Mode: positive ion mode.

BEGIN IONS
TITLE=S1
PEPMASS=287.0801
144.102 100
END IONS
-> Tentative composition C9H21O6P2+. This scan alone may not settle the call. Some main peaks are unassigned, so the spectrum may be mixed. The spectrum may be mixed. RT = 5.7 min Energy setting: 50.

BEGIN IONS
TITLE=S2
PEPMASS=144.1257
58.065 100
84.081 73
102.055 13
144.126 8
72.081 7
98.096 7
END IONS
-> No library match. No confident formula. The spectrum may be mixed. RT = 5.7 min Energy setting: 50.

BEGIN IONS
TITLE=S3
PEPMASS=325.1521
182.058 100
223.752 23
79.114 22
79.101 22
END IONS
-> Tentative composition C14H26KN2O4+. Another ion of the same compound would help confirm this. RT = 5.7 min Energy setting: 50.
Fragment ions: 182.058: C7H13KNO2+

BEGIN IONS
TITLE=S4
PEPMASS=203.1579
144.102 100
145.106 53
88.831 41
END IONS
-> The ion is C9H20N3O2+. The selected precursor is its M+1 isotope peak. RT = 5.7 min Energy setting: 50.

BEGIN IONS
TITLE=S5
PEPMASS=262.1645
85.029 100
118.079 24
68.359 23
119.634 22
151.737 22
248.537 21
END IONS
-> Tentative composition C12H24NO5+. This scan alone may not settle the call. Some main peaks are unassigned, so the spectrum may be mixed. RT = 5.7 min Energy setting: 50.

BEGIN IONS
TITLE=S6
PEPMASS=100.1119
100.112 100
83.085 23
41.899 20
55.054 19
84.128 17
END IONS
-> The ion is C6H14N+. RT = 5.7 min Energy setting: 50.
Fragment ions: 55.054: C4H7+ (C2H7N lost); 83.085: C6H11+ (NH3 lost); 100.112: C6H14N+ precursor

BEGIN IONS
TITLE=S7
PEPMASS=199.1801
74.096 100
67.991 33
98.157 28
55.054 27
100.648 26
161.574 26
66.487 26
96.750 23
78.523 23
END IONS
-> Likely formula C11H22N2O ([M+H]+, ion C11H23N2O+). Some main peaks are unassigned, so the spectrum may be mixed. RT = 5.7 min Energy setting: 50.

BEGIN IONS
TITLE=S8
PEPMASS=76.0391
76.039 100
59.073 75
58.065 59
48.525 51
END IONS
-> The ion is C2H6NO2+. RT = 5.7 min Energy setting: 50.

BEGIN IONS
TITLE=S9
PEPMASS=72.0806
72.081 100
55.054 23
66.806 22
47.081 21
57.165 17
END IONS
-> The ion is C4H10N+. This scan alone may not settle the call. RT = 5.7 min Energy setting: 50.

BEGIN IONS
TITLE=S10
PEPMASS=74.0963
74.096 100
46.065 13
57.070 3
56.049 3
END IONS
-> The ion is C4H12N+. Class: Organonitrogen compounds. RT = 5.7 min Energy setting: 50.
Fragment ions: 46.065: C2H8N+ (C2H4 lost); 57.070: C4H9+ (NH3 lost); 74.096: C4H12N+ precursor

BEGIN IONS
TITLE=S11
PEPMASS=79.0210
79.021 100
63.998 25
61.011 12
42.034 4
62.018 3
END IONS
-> Likely Dimethyl sulfoxide, C[S+](C)[O-] (C2H6OS, [M+H]+). RT = 5.7 min Energy setting: 50.
Possible structures for C2H6OS [M+H]+ (probability): Dimethyl sulfoxide, C[S+](C)[O-]: 0.90; none of these: 0.10
Fragment ions: 61.011: C2H5S+ (H2O lost); 79.021: C2H7OS+ precursor

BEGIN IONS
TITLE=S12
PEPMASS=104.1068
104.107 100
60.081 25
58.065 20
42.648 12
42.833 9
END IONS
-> Likely Choline, C[N+](C)(C)CCO (C5H14NO, [M]+). Class: Organonitrogen compounds. RT = 5.7 min Energy setting: 50.
Possible structures for C5H14NO [M]+ (probability): Choline, C[N+](C)(C)CCO: 0.80; none of these: 0.20
Fragment ions: 58.065: C3H8N+ dimethyliminium; 60.081: C3H10N+ protonated trimethylamine; 104.107: C5H14NO+ precursor

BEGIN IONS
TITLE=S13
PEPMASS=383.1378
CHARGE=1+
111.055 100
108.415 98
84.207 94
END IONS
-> Tentative composition C16H23N4O5S+. This scan alone may not settle the call. Some main peaks are unassigned, so the spectrum may be mixed. RT = 5.7 min Energy setting: 50.

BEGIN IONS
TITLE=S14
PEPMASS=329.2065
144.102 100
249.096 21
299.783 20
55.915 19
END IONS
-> Tentative composition C16H29N2O5+. RT = 5.7 min Energy setting: 50.
Fragment ions: 144.102: C7H14NO2+

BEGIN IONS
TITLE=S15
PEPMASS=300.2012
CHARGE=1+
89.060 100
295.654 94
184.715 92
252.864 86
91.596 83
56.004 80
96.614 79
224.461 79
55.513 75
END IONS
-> The ion is C12H30NO7+. This scan alone may not settle the call. Some main peaks are unassigned, so the spectrum may be mixed. RT = 5.7 min Energy setting: 50.

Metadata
Sample origin: Homo sapiens (uninfected)
Mass spectrometer: Thermo Orbitrap Exploris 240
Material: red blood cells
Treatment: vehicle (DMSO)
Health: uninfected
Time: 8 h
Sample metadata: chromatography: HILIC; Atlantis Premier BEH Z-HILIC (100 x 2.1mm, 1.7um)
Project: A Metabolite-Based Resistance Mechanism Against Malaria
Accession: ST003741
